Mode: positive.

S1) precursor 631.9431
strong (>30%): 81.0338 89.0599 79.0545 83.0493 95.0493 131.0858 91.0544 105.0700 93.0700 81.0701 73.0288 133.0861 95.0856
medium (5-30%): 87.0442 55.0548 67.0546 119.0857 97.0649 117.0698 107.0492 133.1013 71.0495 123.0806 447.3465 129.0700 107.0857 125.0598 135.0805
By mass alone: 135.0805 C9H11O+, 131.0858 C10H11+, 129.0700 C10H9+, 125.0598 C7H9O2+, 123.0806 C8H11O+, 119.0857 C9H11+, 117.0698 C9H9+, 107.0857 C8H11+, 107.0492 C7H7O+, 105.0700 C8H9+, 97.0649 C6H9O+, 95.0856 C7H11+, 95.0493 C6H7O+, 93.0700 C7H9+, 91.0544 C7H7+, 89.0599 C4H9O2+, 87.0442 C4H7O2+, 83.0493 C5H7O+, 81.0701 C6H9+, 81.0338 C5H5O+, 79.0545 C6H7+, 73.0288 C3H5O2+, 71.0495 C4H7O+, 67.0546 C5H7+, 55.0548 C4H7+. No confident formula. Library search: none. Observed at 282 s.

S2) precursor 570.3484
strong (>30%): 89.0599 [C4H9O2+] 81.0337 [C5H5O+] 73.0288 [C3H5O2+] 87.0442 [C4H7O2+] 199.1331 [C11H19O3+] 79.0546 [C6H7+] 83.0493 [C5H7O+] 133.0860 91.0543 [C7H7+] 131.0857 [C10H11+]
medium (5-30%): 95.0856 [C7H11+] 93.0700 [C7H9+] 81.0701 [C6H9+] 105.0700 [C8H9+] 95.0494 [C6H7O+] 67.0547 [C5H7+] 117.0696 [C9H9+] 133.1011 80.0545 107.0856 [C8H11+] 55.0548 [C4H7+] 119.0854 [C9H11+] 97.0651 [C6H9O+] 129.0699 [C10H9+] 109.0649 [C7H9O+] 107.0496 [C7H7O+] 71.0495 [C4H7O+] 149.0965 [C10H13O+]
Best ion formula, uncertain: C26H52NO12+. Another ion of the same compound would help confirm this. (p = 0.64). Observed at 284 s.

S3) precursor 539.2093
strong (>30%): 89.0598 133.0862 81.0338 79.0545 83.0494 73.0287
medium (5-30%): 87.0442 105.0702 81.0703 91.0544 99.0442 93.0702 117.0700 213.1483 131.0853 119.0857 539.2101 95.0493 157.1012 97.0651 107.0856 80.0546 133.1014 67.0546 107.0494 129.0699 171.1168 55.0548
Candidate ion formulas, none certain: C21H35N2O14+ (score 0.56, explains 100%). If right, neutral C21H34N2O14, [M+H]+. Assuming C21H35N2O14+: fragments: 213.1483 C12H21O3+, 171.1168 C13H15+, 157.1012 C12H13+, 131.0853 C10H11+, 129.0699 C10H9+, 119.0857 C9H11+, 117.0700 C9H9+, 107.0856 C8H11+, 107.0494 C7H7O+, 105.0702 C8H9+, 99.0442 C5H7O2+, 97.0651 C6H9O+, 95.0493 C6H7O+, 93.0702 C7H9+, 91.0544 C7H7+, 89.0598 C4H9O2+, 87.0442 C4H7O2+, 83.0494 C5H7O+, 81.0703 C6H9+, 81.0338 C5H5O+, 79.0545 C6H7+, 73.0287 C3H5O2+, 67.0546 C5H7+, 55.0548 C4H7+. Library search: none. Observed at 284 s.

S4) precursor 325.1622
strong (>30%): 325.1622 [C15H26NaO6+ (precursor)] 265.1412 [C13H22NaO4+ (loss of C2H4O2)]
medium (5-30%): 147.1167 [C11H15+] 145.1012 [C11H13+] 71.0495 [C4H7O+]
weak (<5%): 205.1198 [C11H18NaO2+] 89.0597 [C4H9O2+] 79.0543 [C6H7+] 131.0857 [C10H11+] 121.1013 [C9H13+] 73.0286 [C3H5O2+] 93.0695 [C7H9+] 105.0701 [C8H9+] 91.0543 [C7H7+] 81.0701 [C6H9+] 159.1171 [C12H15+] 67.0547 [C5H7+] 266.1465 87.0443 [C4H7O2+] 83.0492 [C5H7O+] 97.0647 [C6H9O+] 119.0854 [C9H11+] 133.1012 109.1015 81.0337 95.0852 83.0858 74.0238
Best ion formula, uncertain: C15H26NaO6+. (p = 0.84). Observed at 286 s.

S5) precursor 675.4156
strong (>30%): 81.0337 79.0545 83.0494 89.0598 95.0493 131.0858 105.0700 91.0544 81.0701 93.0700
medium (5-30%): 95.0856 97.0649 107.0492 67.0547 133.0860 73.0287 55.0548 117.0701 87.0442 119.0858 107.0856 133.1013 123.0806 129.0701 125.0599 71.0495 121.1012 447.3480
Candidate ion formulas, none certain: C31H63O15+ (score 0.53, explains 100%). If right, neutral C31H62O15, [M+H]+. Assuming C31H63O15+: fragments: 447.3480 C28H47O4+, 131.0858 C10H11+, 129.0701 C10H9+, 125.0599 C7H9O2+, 123.0806 C8H11O+, 121.1012 C9H13+, 119.0858 C9H11+, 117.0701 C9H9+, 107.0856 C8H11+, 107.0492 C7H7O+, 105.0700 C8H9+, 97.0649 C6H9O+, 95.0856 C7H11+, 95.0493 C6H7O+, 93.0700 C7H9+, 91.0544 C7H7+, 89.0598 C4H9O2+, 87.0442 C4H7O2+, 83.0494 C5H7O+, 81.0701 C6H9+, 81.0337 C5H5O+, 79.0545 C6H7+, 73.0287 C3H5O2+, 71.0495 C4H7O+, 67.0547 C5H7+, 55.0548 C4H7+. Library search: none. Observed at 287 s.

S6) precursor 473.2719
strong (>30%): 473.2727 [C20H37N6O7+ (precursor)] 89.0599 [C4H9O2+]
medium (5-30%): 143.1067 [C8H15O2+] 133.0858 73.0288 [C3H5O2+] 87.0442 [C4H7O2+] 79.0546 [C6H7+] 81.0700 [C6H9+] 131.0855 [C10H11+] 107.0860 [C8H11+] 173.1329 [C13H17+] 83.0493 [C5H7O+] 145.1014 [C11H13+] 102.0676 413.2525 117.0702 [C9H9+] 95.0857 [C7H11+] 93.0702 [C7H9+] 103.0391 [C4H7O3+] 95.0494 [C6H7O+] 91.0546 [C7H7+] 353.2288 67.0547 [C5H7+] 235.0337 121.1015 [C9H13+]
weak (<5%): 157.1021 [C12H13+] 71.0496 [C4H7O+] 133.1025
Best ion formula, uncertain: C20H37N6O7+. This spectrum alone may not be enough to confirm it. (p = 0.67). Observed at 287 s.
Candidates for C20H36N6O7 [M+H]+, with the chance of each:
- CCC(C)C(NC(=O)C(C)NC(=O)C(N)CCC(N)=O)C(=O)NC(C)C(=O)NC(C)C(=O)O (in silico) 11%
- not listed 89%

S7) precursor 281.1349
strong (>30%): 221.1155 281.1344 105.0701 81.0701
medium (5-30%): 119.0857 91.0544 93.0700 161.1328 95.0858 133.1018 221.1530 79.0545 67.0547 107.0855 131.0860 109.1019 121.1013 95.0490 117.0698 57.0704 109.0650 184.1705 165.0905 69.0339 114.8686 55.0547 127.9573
By mass alone: 131.0860 C10H11+, 121.1013 C9H13+, 119.0857 C9H11+, 117.0698 C9H9+, 109.1019 C8H13+, 109.0650 C7H9O+, 107.0855 C8H11+, 105.0701 C8H9+, 95.0858 C7H11+, 95.0490 C6H7O+, 93.0700 C7H9+, 91.0544 C7H7+, 81.0701 C6H9+, 79.0545 C6H7+, 69.0339 C4H5O+, 67.0547 C5H7+, 57.0704 C4H9+, 55.0547 C4H7+. No confident formula. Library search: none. Observed at 287 s.

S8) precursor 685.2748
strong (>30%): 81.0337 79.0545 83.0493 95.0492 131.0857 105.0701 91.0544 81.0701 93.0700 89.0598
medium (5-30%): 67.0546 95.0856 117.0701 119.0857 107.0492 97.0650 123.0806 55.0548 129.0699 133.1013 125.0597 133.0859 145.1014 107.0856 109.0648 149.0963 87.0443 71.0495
By mass alone: 149.0963 C10H13O+, 145.1014 C11H13+, 131.0857 C10H11+, 129.0699 C10H9+, 125.0597 C7H9O2+, 123.0806 C8H11O+, 119.0857 C9H11+, 117.0701 C9H9+, 109.0648 C7H9O+, 107.0856 C8H11+, 107.0492 C7H7O+, 105.0701 C8H9+, 97.0650 C6H9O+, 95.0856 C7H11+, 95.0492 C6H7O+, 93.0700 C7H9+, 91.0544 C7H7+, 89.0598 C4H9O2+, 87.0443 C4H7O2+, 83.0493 C5H7O+, 81.0701 C6H9+, 81.0337 C5H5O+, 79.0545 C6H7+, 71.0495 C4H7O+, 67.0546 C5H7+, 55.0548 C4H7+. Candidate ion formulas, none certain: C25H49O21+ (score 0.15, explains 100%). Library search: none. Observed at 288 s.

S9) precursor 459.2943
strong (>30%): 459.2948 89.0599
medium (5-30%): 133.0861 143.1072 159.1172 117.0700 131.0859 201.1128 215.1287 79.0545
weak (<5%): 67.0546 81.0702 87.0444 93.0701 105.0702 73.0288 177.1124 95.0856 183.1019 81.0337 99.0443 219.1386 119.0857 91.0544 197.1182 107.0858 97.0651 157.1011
Candidate ion formulas, none certain: C24H43O8+ (score 0.52, explains 100%). If right, neutral C24H42O8, [M+H]+. Assuming C24H43O8+: fragment formulas: 219.1386 C14H19O2+, 215.1287 C11H19O4+, 201.1128 C10H17O4+, 197.1182 C11H17O3+, 183.1019 C10H15O3+, 159.1172 C12H15+, 157.1011 C12H13+, 143.1072 C8H15O2+, 131.0859 C10H11+, 119.0857 C9H11+, 117.0700 C9H9+, 107.0858 C8H11+, 105.0702 C8H9+, 99.0443 C5H7O2+, 97.0651 C6H9O+, 95.0856 C7H11+, 93.0701 C7H9+, 91.0544 C7H7+, 89.0599 C4H9O2+, 87.0444 C4H7O2+, 81.0702 C6H9+, 81.0337 C5H5O+, 79.0545 C6H7+, 73.0288 C3H5O2+, 67.0546 C5H7+. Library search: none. Observed at 288 s.

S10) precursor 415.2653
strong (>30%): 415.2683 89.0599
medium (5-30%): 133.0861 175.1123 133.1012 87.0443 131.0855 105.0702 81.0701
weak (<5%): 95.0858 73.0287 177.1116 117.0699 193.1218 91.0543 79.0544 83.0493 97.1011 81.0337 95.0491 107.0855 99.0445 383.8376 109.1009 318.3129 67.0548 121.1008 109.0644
By mass alone: 131.0855 C10H11+, 117.0699 C9H9+, 105.0702 C8H9+, 95.0858 C7H11+, 89.0599 C4H9O2+, 87.0443 C4H7O2+, 81.0701 C6H9+, 73.0287 C3H5O2+. Candidate ion formulas, none certain: C17H39N2O9+ (score 0.09, explains 100%). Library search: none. Observed at 288 s.

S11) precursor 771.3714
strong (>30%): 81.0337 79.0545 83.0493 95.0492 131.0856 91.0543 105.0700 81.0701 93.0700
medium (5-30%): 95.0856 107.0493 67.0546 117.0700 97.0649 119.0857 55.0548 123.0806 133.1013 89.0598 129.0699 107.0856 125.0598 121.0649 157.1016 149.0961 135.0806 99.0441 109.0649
By mass alone: 157.1016 C12H13+, 149.0961 C10H13O+, 135.0806 C9H11O+, 131.0856 C10H11+, 129.0699 C10H9+, 125.0598 C7H9O2+, 123.0806 C8H11O+, 121.0649 C8H9O+, 119.0857 C9H11+, 117.0700 C9H9+, 109.0649 C7H9O+, 107.0856 C8H11+, 107.0493 C7H7O+, 105.0700 C8H9+, 99.0441 C5H7O2+, 97.0649 C6H9O+, 95.0856 C7H11+, 95.0492 C6H7O+, 93.0700 C7H9+, 91.0543 C7H7+, 89.0598 C4H9O2+, 83.0493 C5H7O+, 81.0701 C6H9+, 81.0337 C5H5O+, 79.0545 C6H7+, 67.0546 C5H7+, 55.0548 C4H7+. No confident formula. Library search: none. Observed at 289 s.

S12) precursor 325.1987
strong (>30%): 325.1990 [C16H30NaO5+ (precursor)]
medium (5-30%): 95.0857 [C7H11+] 71.0494 [C4H7O+] 79.0545 [C6H7+] 107.0856 [C8H11+] 145.1013 [C11H13+] 93.0700 [C7H9+] 119.0858 [C9H11+] 73.0285 [C3H5O2+] 87.0442 [C4H7O2+] 81.0702 [C6H9+] 89.0599 [C4H9O2+] 105.0702 [C8H9+] 91.0541 [C7H7+] 121.1014 [C9H13+] 133.1021 67.0546 [C5H7+] 97.0645 [C6H9O+] 117.0700 [C9H9+] 159.1175 [C12H15+] 131.0860 [C10H11+]
weak (<5%): 123.8661 147.1169 [C11H15+] 149.0958 [C10H13O+] 98.1077 113.9864 95.0486 [C6H7O+] 197.7938
C16H30NaO5+; most likely C16H30O5 as [M+Na]+. No structure assigned. Another ion of the same compound would help confirm this. (p = 0.88). Observed at 289 s.

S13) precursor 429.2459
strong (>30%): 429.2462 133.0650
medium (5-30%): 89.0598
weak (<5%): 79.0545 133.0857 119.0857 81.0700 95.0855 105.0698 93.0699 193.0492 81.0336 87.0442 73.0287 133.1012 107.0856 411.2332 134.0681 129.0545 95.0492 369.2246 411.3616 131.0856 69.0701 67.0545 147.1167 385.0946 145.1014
By mass alone: 119.0857 C9H11+, 105.0698 C8H9+, 95.0855 C7H11+, 93.0699 C7H9+, 89.0598 C4H9O2+, 81.0700 C6H9+, 81.0336 C5H5O+, 79.0545 C6H7+. Candidate ion formulas, none certain: C17H37N2O10+ (score 0.18, explains 100%). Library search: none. Observed at 289 s.

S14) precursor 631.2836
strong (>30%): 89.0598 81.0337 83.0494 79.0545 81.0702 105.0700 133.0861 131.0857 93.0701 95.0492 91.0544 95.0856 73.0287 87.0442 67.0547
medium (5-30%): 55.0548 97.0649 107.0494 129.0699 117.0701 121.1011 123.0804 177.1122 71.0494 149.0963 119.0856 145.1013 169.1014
By mass alone: 169.1014 C13H13+, 149.0963 C10H13O+, 145.1013 C11H13+, 131.0857 C10H11+, 129.0699 C10H9+, 123.0804 C8H11O+, 121.1011 C9H13+, 119.0856 C9H11+, 117.0701 C9H9+, 107.0494 C7H7O+, 105.0700 C8H9+, 97.0649 C6H9O+, 95.0856 C7H11+, 95.0492 C6H7O+, 93.0701 C7H9+, 91.0544 C7H7+, 89.0598 C4H9O2+, 87.0442 C4H7O2+, 83.0494 C5H7O+, 81.0702 C6H9+, 81.0337 C5H5O+, 79.0545 C6H7+, 73.0287 C3H5O2+, 71.0494 C4H7O+, 67.0547 C5H7+, 55.0548 C4H7+. No confident formula. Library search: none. Observed at 290 s.

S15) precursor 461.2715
strong (>30%): 461.2715 [C21H42NaO9+ (precursor)]
medium (5-30%): 89.0598 [C4H9O2+] 133.0861 83.0492 [C5H7O+] 81.0336 [C5H5O+] 79.0544 [C6H7+] 73.0286 [C3H5O2+]
weak (<5%): 95.0856 [C7H11+] 87.0441 [C4H7O2+] 97.0648 [C6H9O+] 81.0698 [C6H9+] 91.0545 [C7H7+] 119.0856 [C9H11+] 58.0415 117.0700 [C9H9+] 131.0856 [C10H11+] 159.1160 [C12H15+] 67.0545 [C5H7+] 145.1010 [C11H13+] 419.8580 280.0452 161.1328 [C12H17+] 105.0696 [C8H9+] 93.0701 [C7H9+] 121.1004 [C9H13+] 391.1918 235.9099 69.0703 [C5H9+]
C21H42NaO9+; most likely C21H42O9 as [M+Na]+. No structure assigned. Another ion of the same compound would help confirm this. (p = 0.85). Observed at 290 s.

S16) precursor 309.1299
strong (>30%): 309.1306 [C14H22NaO6+ (precursor)] 125.0963 [C8H13O+] 249.1099 [C12H18NaO4+ (loss of C2H4O2)]
medium (5-30%): 89.0599 [C4H9O2+] 73.0286 [C3H5O2+] 107.0855 [C8H11+] 133.0860 81.0700 [C6H9+] 95.0492 [C6H7O+] 287.0944 80.0546 79.0546 [C6H7+]
weak (<5%): 58.0419 249.1466 102.0677 87.0443 [C4H7O2+] 250.1124 167.1072 [C10H15O2+] 109.0648 [C7H9O+] 93.0698 [C7H9+] 133.1020 105.0702 [C8H9+] 264.1389 107.0919 119.0862 [C9H11+] 129.0709 [C10H9+] 97.1211 173.9357
Best ion formula, uncertain: C14H22NaO6+. (p = 0.53). Observed at 291 s.
Candidates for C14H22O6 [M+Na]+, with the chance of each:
- CC(=O)OCC=CC(C)(COC(C)=O)C(C)OC(C)=O 23%
- not listed 77%

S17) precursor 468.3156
strong (>30%): 169.1225 [C10H17O2+]
medium (5-30%): 89.0598 [C4H9O2+] 133.0861 213.1489 [C12H21O3+] 409.1814 349.1632 225.1851 [C14H25O2+] 171.1380 [C10H19O2+] 79.0545 [C6H7+] 81.0701 [C6H9+] 289.1413 99.0441 [C5H7O2+] 170.1260 147.1168 [C11H15+] 93.0699 [C7H9+] 67.0546 [C5H7+] 95.0858 [C7H11+] 83.0495 [C5H7O+] 105.0701 [C8H9+]
weak (<5%): 73.0287 [C3H5O2+] 107.0859 [C8H11+] 87.0444 [C4H7O2+] 91.0541 [C7H7+] 121.1013 109.1015 119.0858 145.1017 133.1016
C22H46NO9+; most likely C22H42O9 as [M+NH4]+. No structure assigned. (p = 0.82). Observed at 292 s.

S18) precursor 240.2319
strong (>30%): 93.0700 [C7H9+] 240.2324 [C15H30NO+ (precursor)] 121.1013 [C9H13+] 79.0545 [C6H7+] 95.0856 [C7H11+] 81.0701 [C6H9+]
medium (5-30%): 109.1012 [C8H13+] 161.1328 71.0493 [C4H7O+] 105.0701 [C8H9+] 179.1438 107.0855 [C8H11+] 119.0859 [C9H11+] 69.0703 [C5H9+] 67.0547 [C5H7+] 123.0809 [C8H11O+] 55.0547 [C4H7+] 162.1360 180.1468 133.1012 122.1046 135.1166 91.0541 [C7H7+] 151.1481 [C11H19+ (loss of C4H11NO)] 85.0648 [C5H9O+] 57.0339 [C3H5O+] 83.0856 [C6H11+] 97.0648 [C6H9O+]
Best ion formula, uncertain: C15H30NO+. (p = 0.61). Observed at 296 s.

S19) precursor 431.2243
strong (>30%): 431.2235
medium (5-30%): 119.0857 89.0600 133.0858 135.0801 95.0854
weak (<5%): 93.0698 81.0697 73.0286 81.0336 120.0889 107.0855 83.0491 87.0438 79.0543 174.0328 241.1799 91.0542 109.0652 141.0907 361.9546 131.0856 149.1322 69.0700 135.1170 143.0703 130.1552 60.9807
By mass alone: 149.1322 C11H17+, 143.0703 C7H11O3+, 135.1170 C10H15+, 131.0856 C10H11+, 119.0857 C9H11+, 109.0652 C7H9O+, 107.0855 C8H11+, 95.0854 C7H11+, 93.0698 C7H9+, 91.0542 C7H7+, 89.0600 C4H9O2+, 87.0438 C4H7O2+, 83.0491 C5H7O+, 81.0697 C6H9+, 81.0336 C5H5O+, 79.0543 C6H7+, 73.0286 C3H5O2+, 69.0700 C5H9+. No confident formula. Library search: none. Observed at 298 s.

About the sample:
Acquired on: Q Exactive
This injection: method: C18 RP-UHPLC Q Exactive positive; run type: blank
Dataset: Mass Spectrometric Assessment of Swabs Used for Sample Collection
Keywords: Swab, metabolomics, GNPS, feces
Accession: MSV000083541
